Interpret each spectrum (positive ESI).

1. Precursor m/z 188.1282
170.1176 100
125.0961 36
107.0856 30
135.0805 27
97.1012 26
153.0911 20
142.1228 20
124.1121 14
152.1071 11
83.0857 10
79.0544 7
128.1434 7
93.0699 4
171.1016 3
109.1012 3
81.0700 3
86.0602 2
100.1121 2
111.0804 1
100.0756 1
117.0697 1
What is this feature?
Tentatively 9-amino-9-oxononanoic acid, NC(=O)CCCCCCCC(=O)O (C9H17NO3, [M+H]+). Confidence 0.53. Observed at 431 s.
Peak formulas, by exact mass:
m/z 79.0544 C6H7+
m/z 83.0857 C6H11+
m/z 93.0699 C7H9+ loss of C2H9NO3
m/z 97.1012 C7H13+ loss of C2H5NO3
m/z 107.0856 C8H11+ loss of CH7NO3
m/z 124.1121 C8H14N+ loss of CH2O2 + H2O
m/z 125.0961 C8H13O+ loss of CH5NO2
m/z 135.0805 C9H11O+ loss of 2 H2O + NH3
m/z 142.1228 C8H16NO+ loss of CH2O2
m/z 152.1071 C9H14NO+ loss of 2 H2O
m/z 153.0911 C9H13O2+ loss of H2O + NH3
m/z 170.1176 C9H16NO2+ loss of H2O
Possible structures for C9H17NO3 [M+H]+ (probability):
9-amino-9-oxononanoic acid, NC(=O)CCCCCCCC(=O)O: 0.53
8-amino-7-oxononanoic acid, CC(N)C(=O)CCCCCC(=O)O: 0.07
8-amino-2-methyl-8-oxooctanoic acid, CC(CCCCCC(N)=O)C(=O)O: 0.05
none of these: 0.35

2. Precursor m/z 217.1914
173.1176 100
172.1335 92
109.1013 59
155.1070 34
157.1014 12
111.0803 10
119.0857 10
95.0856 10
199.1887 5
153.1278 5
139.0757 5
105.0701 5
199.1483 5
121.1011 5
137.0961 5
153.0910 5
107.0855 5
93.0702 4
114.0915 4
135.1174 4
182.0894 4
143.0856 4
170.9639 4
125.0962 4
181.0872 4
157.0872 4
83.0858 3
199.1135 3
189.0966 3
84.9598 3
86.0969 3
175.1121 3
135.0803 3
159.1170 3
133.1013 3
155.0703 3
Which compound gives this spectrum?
The ion at 109.1013 would be the monomer if this is a proton-bound dimer. Losses from the precursor: C2H7N to 172.1335. Fragments with one fitting formula: 172.1335 C9H18NO2+, 109.1013 C8H13+, 95.0856 C7H11+. Observed at 433 s.

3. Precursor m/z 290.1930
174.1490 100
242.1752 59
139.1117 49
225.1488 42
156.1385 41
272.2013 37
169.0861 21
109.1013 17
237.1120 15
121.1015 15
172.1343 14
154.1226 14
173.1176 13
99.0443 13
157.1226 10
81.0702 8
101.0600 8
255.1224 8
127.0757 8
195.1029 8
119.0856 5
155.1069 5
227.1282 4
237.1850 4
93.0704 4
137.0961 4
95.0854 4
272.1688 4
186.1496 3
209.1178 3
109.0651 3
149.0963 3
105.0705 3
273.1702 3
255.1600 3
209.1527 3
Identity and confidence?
Fragments with one fitting formula: 121.1015 C9H13+, 109.1013 C8H13+, 81.0702 C6H9+. Observed at 433 s.

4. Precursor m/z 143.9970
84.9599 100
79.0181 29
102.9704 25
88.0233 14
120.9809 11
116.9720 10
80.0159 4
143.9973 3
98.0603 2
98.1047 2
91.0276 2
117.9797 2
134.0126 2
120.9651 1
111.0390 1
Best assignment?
Reads as calcium adduct ion (CaC3H6NO3+). Confidence 0.58. Observed at 434 s.

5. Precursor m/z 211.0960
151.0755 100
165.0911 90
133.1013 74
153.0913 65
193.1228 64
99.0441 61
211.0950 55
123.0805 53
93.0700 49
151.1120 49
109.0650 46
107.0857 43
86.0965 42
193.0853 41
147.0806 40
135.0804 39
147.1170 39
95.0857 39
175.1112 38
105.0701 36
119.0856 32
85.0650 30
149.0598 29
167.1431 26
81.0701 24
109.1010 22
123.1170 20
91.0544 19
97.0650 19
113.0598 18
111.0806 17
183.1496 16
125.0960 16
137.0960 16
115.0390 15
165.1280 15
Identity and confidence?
Losses from the precursor: H2O to 193.0853, CH2O2 to 165.0911, C2H4O2 to 151.0755, CH2O2 + H2O to 147.0806. Fragments with one fitting formula: 151.1120 C10H15O+, 133.1013 C10H13+, 123.1170 C9H15+, 119.0856 C9H11+, 115.0390 C5H7O3+, 113.0598 C6H9O2+, 111.0806 C7H11O+, 109.1010 C8H13+, 109.0650 C7H9O+, 107.0857 C8H11+, 105.0701 C8H9+, 97.0650 C6H9O+, 95.0857 C7H11+, 93.0700 C7H9+, 91.0544 C7H7+, 85.0650 C5H9O+, 81.0701 C6H9+. Observed at 435 s.

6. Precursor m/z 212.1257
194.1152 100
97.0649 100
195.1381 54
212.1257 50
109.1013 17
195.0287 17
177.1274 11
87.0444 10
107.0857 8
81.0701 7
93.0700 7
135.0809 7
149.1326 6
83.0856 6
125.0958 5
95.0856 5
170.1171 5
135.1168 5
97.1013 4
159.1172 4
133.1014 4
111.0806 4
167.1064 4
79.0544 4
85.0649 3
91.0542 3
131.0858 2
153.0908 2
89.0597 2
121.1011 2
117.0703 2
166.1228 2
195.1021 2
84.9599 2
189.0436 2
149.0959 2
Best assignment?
Ion formula probably C9H19NNaO3+. A better scan would help confirm this. Confidence 0.72. Observed at 436 s.
Peak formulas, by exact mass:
m/z 81.0701 C6H9+
m/z 83.0856 C6H11+
m/z 87.0444 C4H7O2+
m/z 93.0700 C7H9+
m/z 95.0856 C7H11+
m/z 97.0649 C6H9O+
m/z 97.1013 C7H13+
m/z 107.0857 C8H11+
m/z 109.1013 C8H13+
m/z 125.0958 C8H13O+ loss of CH6NNaO2
m/z 135.0809 C9H11O+ loss of H8NNaO2
m/z 170.1171 C9H16NO2+ loss of H3NaO
m/z 194.1152 C9H17NNaO2+ loss of H2O
m/z 212.1257 C9H19NNaO3+ (precursor)

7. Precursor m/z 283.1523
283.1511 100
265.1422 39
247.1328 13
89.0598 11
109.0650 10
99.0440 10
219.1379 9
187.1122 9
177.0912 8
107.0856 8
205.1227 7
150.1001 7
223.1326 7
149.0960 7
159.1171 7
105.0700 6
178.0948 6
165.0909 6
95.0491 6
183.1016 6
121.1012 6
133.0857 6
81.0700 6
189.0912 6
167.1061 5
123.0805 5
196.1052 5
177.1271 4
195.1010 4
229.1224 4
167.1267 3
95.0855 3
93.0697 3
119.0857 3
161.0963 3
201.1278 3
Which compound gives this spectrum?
Likely formula C13H24O5 ([M+Na]+, ion C13H24NaO5+). A better scan would help confirm this. Confidence 0.74. Observed at 436 s.
Peak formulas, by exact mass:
m/z 81.0700 C6H9+
m/z 89.0598 C4H9O2+
m/z 93.0697 C7H9+
m/z 95.0491 C6H7O+
m/z 95.0855 C7H11+
m/z 99.0440 C5H7O2+
m/z 105.0700 C8H9+
m/z 107.0856 C8H11+
m/z 109.0650 C7H9O+
m/z 119.0857 C9H11+
m/z 121.1012 C9H13+
m/z 123.0805 C8H11O+
m/z 133.0857 C6H13O3+
m/z 149.0960 C10H13O+
m/z 159.1171 C12H15+
m/z 161.0963 C11H13O+
m/z 165.0909 C10H13O2+
m/z 167.1061 C10H15O2+
m/z 177.0912 C11H13O2+
m/z 177.1271 C12H17O+
m/z 183.1016 C10H15O3+
m/z 187.1122 C13H15O+ loss of H9NaO4
m/z 195.1010 C11H15O3+ loss of C2H9NaO2
m/z 205.1227 C13H17O2+ loss of H7NaO3
m/z 223.1326 C13H19O3+ loss of H5NaO2
m/z 265.1422 C13H22NaO4+ loss of H2O
m/z 283.1511 C13H24NaO5+ (precursor)

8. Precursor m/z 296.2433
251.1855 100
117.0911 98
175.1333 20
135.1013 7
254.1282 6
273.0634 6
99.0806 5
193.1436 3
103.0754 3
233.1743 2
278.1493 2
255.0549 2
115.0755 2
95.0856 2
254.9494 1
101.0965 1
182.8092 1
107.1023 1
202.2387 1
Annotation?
Tentatively CCOCC(C)OCC(C)OCC(C)OCC(C)O (C14H30O5, [M+NH4]+). Confidence 0.62. Observed at 437 s.
Peak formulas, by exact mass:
m/z 99.0806 C6H11O+
m/z 117.0911 C6H13O2+
m/z 135.1013 C6H15O3+
m/z 251.1855 C12H27O5+ loss of C2H7N
Possible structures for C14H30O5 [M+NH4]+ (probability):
CCOCC(C)OCC(C)OCC(C)OCC(C)O: 0.62
2-[2-[2-(2-ethoxypropoxy)propoxy]propoxy]propan-1-ol, CCOC(C)COC(C)COC(C)COC(C)CO: 0.06
none of these: 0.32

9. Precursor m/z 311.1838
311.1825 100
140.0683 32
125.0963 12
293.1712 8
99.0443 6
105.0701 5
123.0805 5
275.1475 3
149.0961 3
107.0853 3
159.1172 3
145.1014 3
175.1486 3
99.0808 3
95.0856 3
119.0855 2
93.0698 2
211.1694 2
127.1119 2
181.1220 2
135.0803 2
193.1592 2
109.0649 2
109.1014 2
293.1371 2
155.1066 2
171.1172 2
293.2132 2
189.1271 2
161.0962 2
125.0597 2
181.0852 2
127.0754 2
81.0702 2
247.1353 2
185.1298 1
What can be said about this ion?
Fragments with one fitting formula: 171.1172 C13H15+, 159.1172 C12H15+, 145.1014 C11H13+, 125.0963 C8H13O+, 119.0855 C9H11+, 109.1014 C8H13+, 109.0649 C7H9O+, 107.0853 C8H11+, 105.0701 C8H9+, 99.0808 C6H11O+, 99.0443 C5H7O2+, 95.0856 C7H11+, 93.0698 C7H9+. Observed at 438 s.

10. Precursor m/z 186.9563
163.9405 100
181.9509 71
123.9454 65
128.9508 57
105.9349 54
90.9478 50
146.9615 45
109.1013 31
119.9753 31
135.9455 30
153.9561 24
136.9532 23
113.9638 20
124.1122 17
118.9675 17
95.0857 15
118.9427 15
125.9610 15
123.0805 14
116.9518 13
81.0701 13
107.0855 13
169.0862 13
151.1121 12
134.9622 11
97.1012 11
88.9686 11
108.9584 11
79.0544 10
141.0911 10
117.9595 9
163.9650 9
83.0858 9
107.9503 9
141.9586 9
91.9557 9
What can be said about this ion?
Reads as inorganic or metal-containing ion. Confidence 0.80. Observed at 441 s.

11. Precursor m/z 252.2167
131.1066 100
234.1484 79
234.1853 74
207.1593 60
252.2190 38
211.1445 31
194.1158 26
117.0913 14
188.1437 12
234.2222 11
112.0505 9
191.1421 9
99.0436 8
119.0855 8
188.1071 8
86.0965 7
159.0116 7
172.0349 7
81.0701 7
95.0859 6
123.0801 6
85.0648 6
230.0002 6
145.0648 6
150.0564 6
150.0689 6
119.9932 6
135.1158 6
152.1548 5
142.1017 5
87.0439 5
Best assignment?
Ion formula probably C12H30NO4+. A better scan would help confirm this. Observed at 443 s.

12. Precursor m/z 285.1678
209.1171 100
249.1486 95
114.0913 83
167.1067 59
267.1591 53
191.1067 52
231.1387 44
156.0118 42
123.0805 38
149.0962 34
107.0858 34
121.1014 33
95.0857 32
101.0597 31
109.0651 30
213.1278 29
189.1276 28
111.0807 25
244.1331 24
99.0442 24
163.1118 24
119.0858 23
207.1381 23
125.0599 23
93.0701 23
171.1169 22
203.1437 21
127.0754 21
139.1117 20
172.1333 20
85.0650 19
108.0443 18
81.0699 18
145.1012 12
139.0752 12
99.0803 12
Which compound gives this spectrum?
Likely formula C15H24O5 ([M+H]+, ion C15H25O5+). Confidence 0.76. Observed at 443 s.
Peak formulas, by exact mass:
m/z 81.0699 C6H9+
m/z 85.0650 C5H9O+
m/z 93.0701 C7H9+
m/z 95.0857 C7H11+
m/z 99.0442 C5H7O2+
m/z 99.0803 C6H11O+
m/z 101.0597 C5H9O2+
m/z 107.0858 C8H11+
m/z 109.0651 C7H9O+
m/z 111.0807 C7H11O+
m/z 119.0858 C9H11+
m/z 121.1014 C9H13+
m/z 123.0805 C8H11O+
m/z 125.0599 C7H9O2+
m/z 127.0754 C7H11O2+
m/z 139.0752 C8H11O2+
m/z 139.1117 C9H15O+
m/z 145.1012 C11H13+
m/z 149.0962 C10H13O+
m/z 163.1118 C11H15O+
m/z 167.1067 C10H15O2+
m/z 171.1169 C13H15+
m/z 189.1276 C13H17O+ loss of C2H8O4
m/z 191.1067 C12H15O2+ loss of C3H10O3
m/z 203.1437 C14H19O+ loss of CH6O4
m/z 207.1381 C13H19O2+ loss of C2H6O3
m/z 209.1171 C12H17O3+ loss of C3H8O2
m/z 213.1278 C15H17O+ loss of H8O4
m/z 231.1387 C15H19O2+ loss of 3 H2O
m/z 249.1486 C15H21O3+ loss of 2 H2O
m/z 267.1591 C15H23O4+ loss of H2O
Possible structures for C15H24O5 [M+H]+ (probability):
Dihydroartemisinin, CC1CCC2C(C)C(O)OC3OC4(C)CCC1C32OO4: 0.36
none of these: 0.64

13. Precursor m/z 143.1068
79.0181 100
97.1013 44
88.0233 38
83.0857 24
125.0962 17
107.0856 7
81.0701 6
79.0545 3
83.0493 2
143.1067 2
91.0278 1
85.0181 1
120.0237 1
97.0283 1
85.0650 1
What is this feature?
Likely formula C8H14O2 ([M+H]+, ion C8H15O2+). Some main peaks are unassigned, so the spectrum may be mixed. Observed at 446 s.

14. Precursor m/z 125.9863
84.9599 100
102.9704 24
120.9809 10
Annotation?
Reads as calcium adduct ion (CaC3H4NO2+). Confidence 0.65. Observed at 448 s.

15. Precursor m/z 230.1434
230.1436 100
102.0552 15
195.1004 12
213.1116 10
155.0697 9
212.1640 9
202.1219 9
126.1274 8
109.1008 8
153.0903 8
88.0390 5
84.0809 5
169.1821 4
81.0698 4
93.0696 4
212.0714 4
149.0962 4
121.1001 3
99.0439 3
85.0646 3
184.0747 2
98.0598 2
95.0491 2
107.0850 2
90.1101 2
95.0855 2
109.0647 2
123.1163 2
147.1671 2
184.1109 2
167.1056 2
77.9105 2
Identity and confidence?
Fragments with one fitting formula: 126.1274 C8H16N+, 109.1008 C8H13+, 95.0855 C7H11+, 93.0696 C7H9+, 84.0809 C5H10N+, 81.0698 C6H9+. Observed at 448 s.

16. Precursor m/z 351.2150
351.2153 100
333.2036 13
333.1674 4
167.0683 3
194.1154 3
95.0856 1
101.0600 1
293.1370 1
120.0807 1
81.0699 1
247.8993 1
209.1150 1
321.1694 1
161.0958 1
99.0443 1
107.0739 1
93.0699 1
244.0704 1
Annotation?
Ion formula probably C20H31O5+. A better scan would help confirm this. Observed at 449 s.
